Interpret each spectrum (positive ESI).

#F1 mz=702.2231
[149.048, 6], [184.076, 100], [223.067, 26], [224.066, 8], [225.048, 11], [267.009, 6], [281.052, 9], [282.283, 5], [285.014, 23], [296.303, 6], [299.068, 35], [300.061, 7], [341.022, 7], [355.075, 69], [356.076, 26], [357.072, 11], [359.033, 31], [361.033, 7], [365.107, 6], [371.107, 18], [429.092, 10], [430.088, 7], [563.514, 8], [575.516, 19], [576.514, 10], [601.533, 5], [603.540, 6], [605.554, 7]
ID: Likely siloxane background ion. Confidence 0.95. Elutes at 10.0 min.

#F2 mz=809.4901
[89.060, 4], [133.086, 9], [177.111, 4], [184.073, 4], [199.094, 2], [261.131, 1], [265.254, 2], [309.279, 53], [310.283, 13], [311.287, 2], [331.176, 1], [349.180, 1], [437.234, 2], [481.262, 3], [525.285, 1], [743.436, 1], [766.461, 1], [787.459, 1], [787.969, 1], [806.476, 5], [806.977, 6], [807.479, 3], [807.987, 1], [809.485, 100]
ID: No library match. No formula scored well. Low-mass fragments fit 133.086 C6H13O3+, 89.060 C4H9O2+. Elutes at 8.2 min.

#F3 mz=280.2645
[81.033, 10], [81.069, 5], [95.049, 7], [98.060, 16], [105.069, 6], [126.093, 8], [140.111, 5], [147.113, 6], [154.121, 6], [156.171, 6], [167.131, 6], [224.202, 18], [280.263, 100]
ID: Ion formula probably C18H34NO+. Elutes at 8.3 min.

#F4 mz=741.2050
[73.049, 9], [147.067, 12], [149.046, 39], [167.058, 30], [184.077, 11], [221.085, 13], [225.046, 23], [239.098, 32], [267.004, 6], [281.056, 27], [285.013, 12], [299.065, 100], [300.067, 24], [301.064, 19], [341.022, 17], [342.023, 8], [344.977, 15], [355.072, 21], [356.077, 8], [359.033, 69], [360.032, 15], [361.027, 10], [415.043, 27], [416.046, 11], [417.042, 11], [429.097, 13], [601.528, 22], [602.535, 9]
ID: Likely siloxane background ion. Confidence 0.95. Elutes at 10.5 min.

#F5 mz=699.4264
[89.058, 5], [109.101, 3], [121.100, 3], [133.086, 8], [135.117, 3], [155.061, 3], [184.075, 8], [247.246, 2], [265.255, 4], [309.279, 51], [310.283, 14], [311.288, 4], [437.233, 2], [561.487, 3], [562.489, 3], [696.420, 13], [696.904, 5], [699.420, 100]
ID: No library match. No formula scored well. Low-mass fragments fit 155.061 C10H7N2+, 135.117 C10H15+, 133.086 C6H13O3+, 109.101 C8H13+. Elutes at 8.2 min.

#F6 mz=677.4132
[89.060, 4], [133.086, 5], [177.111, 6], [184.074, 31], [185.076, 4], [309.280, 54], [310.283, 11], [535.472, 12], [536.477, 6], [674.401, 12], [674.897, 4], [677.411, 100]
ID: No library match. No formula scored well. Low-mass fragments fit 133.086 C6H13O3+, 89.060 C4H9O2+. Elutes at 8.2 min.

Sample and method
Source given for the study: food metagenome
MS platform: maXis
This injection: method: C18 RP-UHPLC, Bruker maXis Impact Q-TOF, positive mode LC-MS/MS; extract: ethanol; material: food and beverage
Study: Global Foodomics dataset 3500
